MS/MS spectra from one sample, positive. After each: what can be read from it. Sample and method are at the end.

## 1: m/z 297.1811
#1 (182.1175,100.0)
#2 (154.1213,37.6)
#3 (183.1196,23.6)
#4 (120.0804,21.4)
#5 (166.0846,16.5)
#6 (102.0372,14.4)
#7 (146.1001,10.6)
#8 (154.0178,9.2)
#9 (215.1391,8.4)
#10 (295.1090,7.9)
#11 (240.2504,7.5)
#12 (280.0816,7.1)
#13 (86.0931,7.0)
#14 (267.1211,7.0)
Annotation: Likely formula C15H24N2O4 ([M+H]+, ion C15H25N2O4+). A better scan would help confirm this. Estimated probability 0.81. tR 3.1 min.
Annotated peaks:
m/z 120.0804 C8H10N+
m/z 154.1213 C9H16NO+
m/z 182.1175 C10H16NO2+
m/z 215.1391 C10H19N2O3+

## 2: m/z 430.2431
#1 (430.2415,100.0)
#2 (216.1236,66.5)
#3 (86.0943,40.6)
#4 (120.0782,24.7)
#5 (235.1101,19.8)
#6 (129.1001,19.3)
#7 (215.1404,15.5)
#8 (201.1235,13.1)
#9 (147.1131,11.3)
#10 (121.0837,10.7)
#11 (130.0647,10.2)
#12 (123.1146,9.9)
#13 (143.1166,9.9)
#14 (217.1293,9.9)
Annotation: Ion formula probably C21H36NO8+. A better scan would help confirm this. tR 3.1 min.

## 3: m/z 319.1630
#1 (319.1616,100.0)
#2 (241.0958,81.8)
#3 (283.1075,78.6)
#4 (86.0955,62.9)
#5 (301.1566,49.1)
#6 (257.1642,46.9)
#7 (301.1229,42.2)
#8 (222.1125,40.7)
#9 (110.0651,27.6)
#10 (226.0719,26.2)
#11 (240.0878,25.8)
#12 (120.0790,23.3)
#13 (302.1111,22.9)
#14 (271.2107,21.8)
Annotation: Ion formula probably C15H24N2NaO4+. A better scan would help confirm this. tR 3.1 min.

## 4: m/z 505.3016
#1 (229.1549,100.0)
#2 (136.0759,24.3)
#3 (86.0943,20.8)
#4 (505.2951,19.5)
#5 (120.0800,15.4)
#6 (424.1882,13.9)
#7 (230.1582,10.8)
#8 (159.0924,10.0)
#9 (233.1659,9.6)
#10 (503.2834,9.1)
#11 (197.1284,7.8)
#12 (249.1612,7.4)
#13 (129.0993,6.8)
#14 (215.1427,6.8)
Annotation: Ion formula probably C26H41N4O6+. Estimated probability 0.57. tR 3.2 min.
Annotated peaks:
m/z 120.0800 C8H10N+
m/z 136.0759 C8H10NO+
m/z 197.1284 C10H17N2O2+
m/z 215.1427 C15H19O+
m/z 229.1549 C11H21N2O3+
m/z 505.2951 precursor
Structure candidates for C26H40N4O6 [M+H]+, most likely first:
CCC(C)C(NC(=O)C1CCCN1C(=O)C(NC(=O)C(N)Cc1ccc(O)cc1)C(C)CC)C(=O)O 0.07
CC(C)CC(N)C(=O)NC(Cc1ccc(O)cc1)C(=O)NC(CC(C)C)C(=O)N1CCCC1C(=O)O (in silico) 0.04
not listed 0.89

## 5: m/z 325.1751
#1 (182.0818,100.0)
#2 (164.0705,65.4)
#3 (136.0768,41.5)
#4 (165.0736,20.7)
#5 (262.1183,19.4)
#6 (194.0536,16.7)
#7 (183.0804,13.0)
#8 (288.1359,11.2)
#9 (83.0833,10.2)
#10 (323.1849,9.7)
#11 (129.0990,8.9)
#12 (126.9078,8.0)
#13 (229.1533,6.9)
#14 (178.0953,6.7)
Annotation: Ion formula probably C16H25N2O5+. This spectrum alone may not be enough to confirm it. tR 3.2 min.

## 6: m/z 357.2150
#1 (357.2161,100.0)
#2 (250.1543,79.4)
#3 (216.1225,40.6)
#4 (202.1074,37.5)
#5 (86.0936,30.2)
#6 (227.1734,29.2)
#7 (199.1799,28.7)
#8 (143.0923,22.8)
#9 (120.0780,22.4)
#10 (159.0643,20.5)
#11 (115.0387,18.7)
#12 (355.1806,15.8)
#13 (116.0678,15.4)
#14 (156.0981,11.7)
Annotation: Fragments with one fitting formula: 143.0923 C5H11N4O+, 115.0387 C5H7O3+. tR 3.2 min.

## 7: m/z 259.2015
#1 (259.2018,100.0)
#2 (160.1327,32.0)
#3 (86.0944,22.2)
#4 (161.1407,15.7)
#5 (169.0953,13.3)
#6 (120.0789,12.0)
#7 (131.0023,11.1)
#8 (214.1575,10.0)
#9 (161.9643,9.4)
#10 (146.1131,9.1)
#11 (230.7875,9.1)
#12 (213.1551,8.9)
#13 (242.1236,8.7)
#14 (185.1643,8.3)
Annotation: Ion formula probably C13H27N2O3+. tR 3.2 min.

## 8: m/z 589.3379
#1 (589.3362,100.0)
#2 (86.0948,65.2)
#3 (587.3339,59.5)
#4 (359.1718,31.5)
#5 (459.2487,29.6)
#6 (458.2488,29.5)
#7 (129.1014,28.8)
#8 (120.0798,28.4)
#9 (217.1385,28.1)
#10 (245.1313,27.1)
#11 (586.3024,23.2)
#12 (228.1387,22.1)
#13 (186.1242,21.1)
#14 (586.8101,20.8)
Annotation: Fragments with one fitting formula: 120.0798 C8H10N+. Often a marker: 120.0798 (phenylalanine immonium); isomers are possible. tR 3.2 min.

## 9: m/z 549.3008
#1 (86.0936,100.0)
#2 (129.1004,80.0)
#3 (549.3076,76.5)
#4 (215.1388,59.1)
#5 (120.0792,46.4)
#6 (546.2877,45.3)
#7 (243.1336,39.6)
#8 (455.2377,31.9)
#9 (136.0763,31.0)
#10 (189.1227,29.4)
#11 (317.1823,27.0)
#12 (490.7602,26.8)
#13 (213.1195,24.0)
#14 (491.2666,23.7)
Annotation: Unknown. tR 3.2 min.

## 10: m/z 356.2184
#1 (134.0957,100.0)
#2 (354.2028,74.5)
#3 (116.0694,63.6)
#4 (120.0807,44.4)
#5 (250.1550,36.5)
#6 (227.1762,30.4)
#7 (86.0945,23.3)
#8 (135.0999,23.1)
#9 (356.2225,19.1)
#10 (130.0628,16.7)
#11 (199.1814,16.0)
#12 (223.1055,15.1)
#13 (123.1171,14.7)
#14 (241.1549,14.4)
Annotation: Likely formula C17H29N3O5 ([M+H]+, ion C17H30N3O5+). A better scan would help confirm this. Estimated probability 0.73. tR 3.3 min.
Annotated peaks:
m/z 116.0694 C5H10NO2+
m/z 120.0807 C8H10N+
m/z 123.1171 C9H15+
m/z 134.0957 C9H12N+
m/z 241.1549 C12H21N2O3+
m/z 250.1550 C13H20N3O2+
Structure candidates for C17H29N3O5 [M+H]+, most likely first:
CCCNC1OC1C(=O)NC(C(=O)N1CCCC1C(=O)O)C(C)CC 0.11
CCCNC(=O)C1OC1NC(C(=O)N1CCCC1C(=O)O)C(C)CC 0.04
not listed 0.85

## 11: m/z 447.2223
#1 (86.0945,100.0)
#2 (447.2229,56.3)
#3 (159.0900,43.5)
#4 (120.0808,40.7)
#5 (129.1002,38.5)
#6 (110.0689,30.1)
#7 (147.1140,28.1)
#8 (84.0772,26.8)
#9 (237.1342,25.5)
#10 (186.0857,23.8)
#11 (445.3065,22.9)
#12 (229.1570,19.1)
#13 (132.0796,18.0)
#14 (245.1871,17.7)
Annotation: Fragments with one fitting formula: 120.0808 C8H10N+. Often a marker: 120.0808 (phenylalanine immonium); isomers are possible. tR 3.3 min.

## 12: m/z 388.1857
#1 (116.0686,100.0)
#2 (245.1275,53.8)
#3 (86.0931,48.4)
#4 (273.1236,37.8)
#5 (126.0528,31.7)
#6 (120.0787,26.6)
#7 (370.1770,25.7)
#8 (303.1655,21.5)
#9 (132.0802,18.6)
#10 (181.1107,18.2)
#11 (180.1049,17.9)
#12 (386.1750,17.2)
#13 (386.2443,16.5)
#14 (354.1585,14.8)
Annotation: The ion is C20H26N3O5+. A better scan would help confirm this. tR 3.3 min.

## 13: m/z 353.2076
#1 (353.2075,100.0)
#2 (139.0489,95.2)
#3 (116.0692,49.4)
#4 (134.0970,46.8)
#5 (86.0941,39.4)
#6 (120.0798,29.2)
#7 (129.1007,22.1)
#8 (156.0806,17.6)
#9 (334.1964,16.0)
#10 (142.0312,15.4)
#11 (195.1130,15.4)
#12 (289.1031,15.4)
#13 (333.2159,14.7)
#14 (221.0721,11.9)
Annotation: Fragments with one fitting formula: 120.0798 C8H10N+. Often a marker: 120.0798 (phenylalanine immonium); isomers are possible. tR 3.3 min.

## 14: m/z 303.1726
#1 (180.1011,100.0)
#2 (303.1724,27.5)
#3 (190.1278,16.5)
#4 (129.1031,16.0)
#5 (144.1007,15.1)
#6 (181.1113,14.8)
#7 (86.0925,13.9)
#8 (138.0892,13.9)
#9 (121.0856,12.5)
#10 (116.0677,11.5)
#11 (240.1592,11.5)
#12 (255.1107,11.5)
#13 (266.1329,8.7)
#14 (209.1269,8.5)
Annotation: Fragments with one fitting formula: 121.0856 C5H13O3+. tR 3.3 min.

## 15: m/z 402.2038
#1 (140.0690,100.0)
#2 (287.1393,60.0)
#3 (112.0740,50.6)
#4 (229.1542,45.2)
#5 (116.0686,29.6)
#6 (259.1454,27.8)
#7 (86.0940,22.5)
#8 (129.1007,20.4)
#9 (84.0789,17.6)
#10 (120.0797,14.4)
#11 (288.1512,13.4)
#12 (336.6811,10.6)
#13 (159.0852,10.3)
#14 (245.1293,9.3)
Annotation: Ion formula probably C21H28N3O5+. A better scan would help confirm this. tR 3.4 min.

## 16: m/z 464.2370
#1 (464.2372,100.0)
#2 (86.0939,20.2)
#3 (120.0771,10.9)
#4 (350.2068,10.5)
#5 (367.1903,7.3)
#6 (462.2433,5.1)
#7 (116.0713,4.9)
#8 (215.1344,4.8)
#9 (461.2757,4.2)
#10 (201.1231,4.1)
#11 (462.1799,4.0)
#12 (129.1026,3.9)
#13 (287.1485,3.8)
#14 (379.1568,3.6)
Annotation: The ion is C21H35N3NaO7+. Another ion of the same compound would help confirm this. tR 3.4 min.

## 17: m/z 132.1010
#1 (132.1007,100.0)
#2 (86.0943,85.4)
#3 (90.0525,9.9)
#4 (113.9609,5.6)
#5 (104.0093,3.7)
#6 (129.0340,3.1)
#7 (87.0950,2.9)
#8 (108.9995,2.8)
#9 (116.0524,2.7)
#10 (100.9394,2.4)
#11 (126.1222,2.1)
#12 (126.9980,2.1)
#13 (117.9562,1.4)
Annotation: Neutral losses: C3H6 to 90.0525, CH2O2 to 86.0943. tR 3.4 min.

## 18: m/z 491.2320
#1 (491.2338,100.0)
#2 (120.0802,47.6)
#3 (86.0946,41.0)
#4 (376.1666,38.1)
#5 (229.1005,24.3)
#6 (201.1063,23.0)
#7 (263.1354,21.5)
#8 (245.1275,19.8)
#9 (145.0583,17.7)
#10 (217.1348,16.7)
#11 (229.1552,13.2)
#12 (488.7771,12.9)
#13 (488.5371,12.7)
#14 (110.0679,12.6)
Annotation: Ion formula probably C24H35N4O5S+. Estimated probability 0.65. tR 3.5 min.
Annotated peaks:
m/z 120.0802 C8H10N+
m/z 245.1275 C14H17N2O2+
m/z 263.1354 C9H19N4O5+
m/z 376.1666 C19H26N3O3S+
m/z 491.2338 precursor

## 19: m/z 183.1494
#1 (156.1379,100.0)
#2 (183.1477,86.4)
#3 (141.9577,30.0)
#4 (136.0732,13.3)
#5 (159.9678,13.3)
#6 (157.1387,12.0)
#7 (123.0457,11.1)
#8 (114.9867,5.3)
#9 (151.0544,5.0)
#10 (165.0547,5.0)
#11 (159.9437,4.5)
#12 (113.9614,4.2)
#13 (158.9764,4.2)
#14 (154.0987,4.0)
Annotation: Likely formula C10H18N2O ([M+H]+, ion C10H19N2O+). A better scan would help confirm this. Estimated probability 0.92. tR 3.5 min.
Annotated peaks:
m/z 156.1379 C9H18NO+
m/z 183.1477 precursor

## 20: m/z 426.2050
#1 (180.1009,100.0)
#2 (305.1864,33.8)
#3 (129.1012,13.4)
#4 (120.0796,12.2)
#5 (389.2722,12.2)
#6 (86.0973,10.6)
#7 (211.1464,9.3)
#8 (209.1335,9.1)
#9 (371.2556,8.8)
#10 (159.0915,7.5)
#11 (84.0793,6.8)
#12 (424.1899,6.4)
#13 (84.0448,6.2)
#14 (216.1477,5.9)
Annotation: Fragments with one fitting formula: 159.0915 C10H11N2+, 84.0448 C4H6NO+. tR 3.5 min.

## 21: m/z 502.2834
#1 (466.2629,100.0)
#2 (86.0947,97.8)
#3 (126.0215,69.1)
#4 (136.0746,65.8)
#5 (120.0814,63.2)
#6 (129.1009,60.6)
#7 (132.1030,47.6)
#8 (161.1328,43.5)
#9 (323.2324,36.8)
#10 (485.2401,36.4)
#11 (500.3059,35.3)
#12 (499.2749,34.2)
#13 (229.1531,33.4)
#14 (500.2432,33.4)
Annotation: [M+H]+ of C25H43NO7S; a weak lead is CC(CC(=O)NCCS(=O)(=O)O)C1CCC2C3C(O)CC4CC(O)CCC4(C)C3CC(O)C12C or something close to it. tR 3.5 min.

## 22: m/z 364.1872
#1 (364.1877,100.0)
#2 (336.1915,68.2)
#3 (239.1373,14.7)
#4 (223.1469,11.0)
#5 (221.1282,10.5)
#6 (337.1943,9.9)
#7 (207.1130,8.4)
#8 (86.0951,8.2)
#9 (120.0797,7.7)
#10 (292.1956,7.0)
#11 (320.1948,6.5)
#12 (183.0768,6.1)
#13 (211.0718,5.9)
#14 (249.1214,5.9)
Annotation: The ion is C18H26N3O5+. A better scan would help confirm this. Estimated probability 0.90. tR 3.6 min.
Annotated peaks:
m/z 120.0797 C8H10N+
m/z 183.0768 C8H11N2O3+
m/z 207.1130 C11H15N2O2+
m/z 221.1282 C12H17N2O2+
m/z 223.1469 C17H19+
m/z 239.1373 C12H19N2O3+
m/z 320.1948 C17H26N3O3+
m/z 336.1915 C17H26N3O4+
m/z 364.1877 precursor

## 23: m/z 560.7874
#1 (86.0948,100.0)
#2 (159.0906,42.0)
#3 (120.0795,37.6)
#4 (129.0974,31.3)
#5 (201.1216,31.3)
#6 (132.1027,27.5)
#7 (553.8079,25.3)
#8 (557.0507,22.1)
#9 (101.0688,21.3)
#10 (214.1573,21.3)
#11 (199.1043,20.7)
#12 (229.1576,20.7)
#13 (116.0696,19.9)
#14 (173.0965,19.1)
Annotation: Fragments with one fitting formula: 159.0906 C10H11N2+, 116.0696 C5H10NO2+. Often a marker: 159.0906 (tryptophan immonium); isomers are possible. tR 3.6 min.

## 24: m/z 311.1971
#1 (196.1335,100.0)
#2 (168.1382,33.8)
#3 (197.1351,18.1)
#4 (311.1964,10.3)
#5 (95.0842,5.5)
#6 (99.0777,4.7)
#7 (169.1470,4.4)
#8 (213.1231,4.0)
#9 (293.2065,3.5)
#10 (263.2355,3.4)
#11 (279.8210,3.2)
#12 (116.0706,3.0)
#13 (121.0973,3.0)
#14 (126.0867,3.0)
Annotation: Likely formula C16H26N2O4 ([M+H]+, ion C16H27N2O4+). Class: Carboxylic acids and derivatives. Estimated probability 0.78. tR 3.6 min.
Annotated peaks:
m/z 168.1382 C10H18NO+
m/z 196.1335 C11H18NO2+
m/z 213.1231 C10H17N2O3+
m/z 311.1964 precursor
Structure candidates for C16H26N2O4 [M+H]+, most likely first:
CC(C)(C)CC(=O)N1CCCC1C(=O)N1CCC(C(=O)O)C1 0.13
CCCCCC(=O)N1CCCC1C(=O)N1CCCC1C(=O)O (in silico) 0.06
not listed 0.81

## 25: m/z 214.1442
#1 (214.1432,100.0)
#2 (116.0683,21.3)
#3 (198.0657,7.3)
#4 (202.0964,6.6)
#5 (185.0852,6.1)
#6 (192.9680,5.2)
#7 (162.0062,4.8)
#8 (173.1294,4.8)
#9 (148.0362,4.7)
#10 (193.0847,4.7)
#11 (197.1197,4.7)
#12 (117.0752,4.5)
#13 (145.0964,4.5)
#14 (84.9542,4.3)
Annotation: Ion formula probably C11H20NO3+. tR 3.7 min.

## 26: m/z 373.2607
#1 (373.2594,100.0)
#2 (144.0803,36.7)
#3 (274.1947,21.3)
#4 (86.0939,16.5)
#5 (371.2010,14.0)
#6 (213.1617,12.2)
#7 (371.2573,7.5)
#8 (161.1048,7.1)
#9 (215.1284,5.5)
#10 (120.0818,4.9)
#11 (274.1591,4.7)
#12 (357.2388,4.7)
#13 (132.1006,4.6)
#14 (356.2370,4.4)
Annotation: The ion is C21H33N4O2+. A better scan would help confirm this. tR 3.7 min.

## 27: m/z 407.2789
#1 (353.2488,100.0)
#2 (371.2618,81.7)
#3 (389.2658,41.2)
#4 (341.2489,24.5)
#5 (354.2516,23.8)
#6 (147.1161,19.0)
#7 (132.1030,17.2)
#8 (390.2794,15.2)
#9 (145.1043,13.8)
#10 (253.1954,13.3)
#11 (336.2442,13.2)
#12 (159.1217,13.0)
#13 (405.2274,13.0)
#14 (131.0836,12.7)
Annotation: The ion is C24H39O5+. tR 3.8 min.

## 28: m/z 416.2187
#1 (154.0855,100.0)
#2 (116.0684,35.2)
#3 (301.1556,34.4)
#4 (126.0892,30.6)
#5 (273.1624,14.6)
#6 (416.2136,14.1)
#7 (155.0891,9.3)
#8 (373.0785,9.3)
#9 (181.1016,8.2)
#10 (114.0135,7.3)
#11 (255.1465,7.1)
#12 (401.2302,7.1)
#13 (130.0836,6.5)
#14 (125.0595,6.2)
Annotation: Ion formula probably C22H30N3O5+. Estimated probability 0.55. tR 3.8 min.
Annotated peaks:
m/z 125.0595 C7H9O2+
m/z 154.0855 C8H12NO2+
m/z 181.1016 C14H13+
m/z 273.1624 C21H21+
m/z 301.1556 C20H19N3+•
m/z 416.2136 precursor

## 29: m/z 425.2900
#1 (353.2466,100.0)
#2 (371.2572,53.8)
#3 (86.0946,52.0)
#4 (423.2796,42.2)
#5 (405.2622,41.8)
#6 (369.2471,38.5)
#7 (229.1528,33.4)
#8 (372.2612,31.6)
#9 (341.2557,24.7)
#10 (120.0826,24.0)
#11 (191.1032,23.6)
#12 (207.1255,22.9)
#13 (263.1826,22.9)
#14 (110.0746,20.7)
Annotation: Neutral losses: 3 H2O to 371.2572. tR 3.8 min.

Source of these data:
Species: Mus musculus
Acquired on: maXis
Extract: ethanol-water (9:1)
Method: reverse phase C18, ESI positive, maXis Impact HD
Antibiotics: none
Material: feces
Genotype: Iga knockout
Treatment: high-fat diet
Time: 11 months
Health: NASH, HCC, no IgA
Strain: C57Bl/6
Data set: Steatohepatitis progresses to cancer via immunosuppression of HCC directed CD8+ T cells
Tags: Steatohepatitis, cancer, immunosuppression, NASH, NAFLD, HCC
